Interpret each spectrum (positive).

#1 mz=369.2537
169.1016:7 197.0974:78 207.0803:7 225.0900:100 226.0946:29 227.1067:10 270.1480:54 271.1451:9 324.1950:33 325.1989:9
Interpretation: Neutral losses: C2H7N to 324.1950. No confident formula. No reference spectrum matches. RT 3.0 min.

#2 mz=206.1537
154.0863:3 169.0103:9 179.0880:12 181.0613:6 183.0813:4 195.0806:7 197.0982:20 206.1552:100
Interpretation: Best ion formula, uncertain: C13H20NO+. RT 3.1 min.

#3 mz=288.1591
169.0960:8 179.0877:20 180.0939:6 181.0653:9 182.0718:15[C13H10O+•] 197.0956:100[C14H13O+ (C3H9NO2 lost)] 198.0997:15 225.0905:48[C15H13O2+ (C2H9NO lost)] 226.0920:13 270.1499:9[C17H20NO2+ (H2O lost)]
Interpretation: Best ion formula, uncertain: C17H22NO3+. A better scan would help confirm this. RT 3.1 min.

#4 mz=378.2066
202.0810:9 205.0966:11 215.0852:100[C17H11+] 216.0874:19 217.1011:91[C17H13+] 218.1042:25 233.0984:13 243.0796:19 260.1085:11 261.0899:43[C18H13O2+]
Interpretation: Best ion formula, uncertain: C24H28NO3+. RT 3.5 min.

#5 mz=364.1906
179.0863:15[C14H11+] 181.0648:10[C13H9O+] 182.0732:16[C13H10O+•] 197.0954:91[C14H13O+] 198.0992:13 207.0779:5 213.0924:5 225.0906:100[C15H13O2+] 226.0929:16 319.1328:9[C21H19O3+ (C2H7N lost)]
Interpretation: Best ion formula, uncertain: C23H26NO3+. A better scan would help confirm this. RT 3.7 min.

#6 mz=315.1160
168.0606:8 206.1634:8 213.1602:8 227.1093:8 252.0554:17 255.2226:10 256.2163:11 270.0574:100[C15H12NO2S+ (C2H7N lost)] 271.0587:22 285.1304:8
Interpretation: Best ion formula, uncertain: C17H19N2O2S+. RT 3.8 min.

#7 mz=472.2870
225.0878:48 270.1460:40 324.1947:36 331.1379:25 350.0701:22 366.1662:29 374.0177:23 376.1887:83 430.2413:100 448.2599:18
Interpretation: Neutral losses: C3H6 to 430.2413. No confident formula. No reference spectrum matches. RT 3.9 min.

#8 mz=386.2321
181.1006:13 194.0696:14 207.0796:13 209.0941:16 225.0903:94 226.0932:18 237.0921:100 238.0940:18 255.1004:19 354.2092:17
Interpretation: Best ion formula, uncertain: C23H32NO4+. RT 3.9 min.

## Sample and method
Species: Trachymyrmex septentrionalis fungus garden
Instrument: maXis
Method: C18 reversed phase, ESI, maXis Q-TOF
Extract: dichloromethane/methanol
Material: fungus garden
Project: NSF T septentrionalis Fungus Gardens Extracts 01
